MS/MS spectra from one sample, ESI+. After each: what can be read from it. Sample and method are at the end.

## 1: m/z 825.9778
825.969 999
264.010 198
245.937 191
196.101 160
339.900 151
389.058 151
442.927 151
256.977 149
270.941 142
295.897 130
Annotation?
No formula scored well. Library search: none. RT 1.1 min.

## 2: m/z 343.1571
163.076 999 C10H11O2+ (C10H12O3 lost)
183.097 400
105.033 118 C7H5O+
164.072 58
Annotation?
Tentatively Di(propylene glycol) dibenzoate, CC(COCC(C)OC(=O)c1ccccc1)OC(=O)c1ccccc1 (C20H22O5, [M+H]+). Confidence 0.55. RT 1.4 min.
Structure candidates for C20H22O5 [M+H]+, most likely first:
  Di(propylene glycol) dibenzoate, CC(COCC(C)OC(=O)c1ccccc1)OC(=O)c1ccccc1: 55%
  2-(2-benzoyloxypropoxy)propyl benzoate, CC(COC(=O)c1ccccc1)OCC(C)OC(=O)c1ccccc1: 20%
  3-(3-benzoyloxypropoxy)propyl benzoate, O=C(OCCCOCCCOC(=O)c1ccccc1)c1ccccc1: 6%
  2-(1-benzoyloxypropan-2-yloxy)propyl benzoate, CC(COC(=O)c1ccccc1)OC(C)COC(=O)c1ccccc1: 6%
  none of these: 13%

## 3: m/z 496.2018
185.081 999 C9H13O4+
337.098 535 C9H21O13+ (C11H13N lost)
209.080 479 C11H13O4+
227.093 363 C11H15O5+
281.099 204
311.108 196
299.110 191 C14H19O7+ (C6H15NO6 lost)
228.086 176 C10H14NO5+
318.097 176
317.120 168 C14H21O8+ (C6H13NO5 lost)
Which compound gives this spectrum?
Tentatively Kelampayoside A, COc1cc(OC2OC(COC3OCC(O)(CO)C3O)C(O)C(O)C2O)cc(OC)c1OC or a related isomer (C20H30O13, [M+NH4]+). Confidence 0.58. RT 2.3 min.
Structure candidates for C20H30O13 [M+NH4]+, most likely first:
  Kelampayoside A, COc1cc(OC2OC(COC3OCC(O)(CO)C3O)C(O)C(O)C2O)cc(OC)c1OC: 14%
  COc1cc(OC2OC(COC3OCC(O)C(O)C3O)C(O)C(O)C2O)cc(OC)c1OC: 4%
  none of these: 82%

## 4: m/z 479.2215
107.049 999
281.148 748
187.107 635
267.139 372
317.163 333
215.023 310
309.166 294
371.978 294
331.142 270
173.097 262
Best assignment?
Best ion formula, uncertain: C25H35O9+. A better scan would help confirm this. Much of the strong signal is not assigned to this ion. RT 3.2 min.

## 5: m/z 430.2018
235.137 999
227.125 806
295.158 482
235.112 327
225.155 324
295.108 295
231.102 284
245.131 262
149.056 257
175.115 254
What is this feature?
Neutral losses: C8H13NO5 to 227.125. No formula scored well. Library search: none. RT 4.3 min.

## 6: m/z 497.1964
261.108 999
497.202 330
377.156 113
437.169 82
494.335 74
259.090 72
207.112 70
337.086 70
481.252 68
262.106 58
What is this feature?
Ranked ion formulas (unconfirmed): C19H33N2O13+ (score 0.12, explains 82%). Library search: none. RT 4.4 min.

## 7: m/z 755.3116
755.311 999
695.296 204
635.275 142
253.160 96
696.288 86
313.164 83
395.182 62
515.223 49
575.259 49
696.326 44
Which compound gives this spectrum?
Neutral losses: C2H4O2 to 695.296. No formula scored well. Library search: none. RT 4.9 min.

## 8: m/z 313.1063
149.059 999 C9H9O2+ (C9H8O3 lost)
277.211 167
105.034 128 C7H5O+
185.117 95
203.129 85
150.055 79
278.217 72
295.229 61
139.112 57
163.149 51
Identity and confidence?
Best ion formula, uncertain: C18H17O5+. Confidence 0.60. RT 5.1 min.

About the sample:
Sample origin: Homo sapiens
MS platform: maXis
Sample: material: skin swab; extract: 80% methanol; treatment: decomposition of donor body outdoors; clinical group: deceased; method: reverse phase C18, positive ESI, maXis II
Data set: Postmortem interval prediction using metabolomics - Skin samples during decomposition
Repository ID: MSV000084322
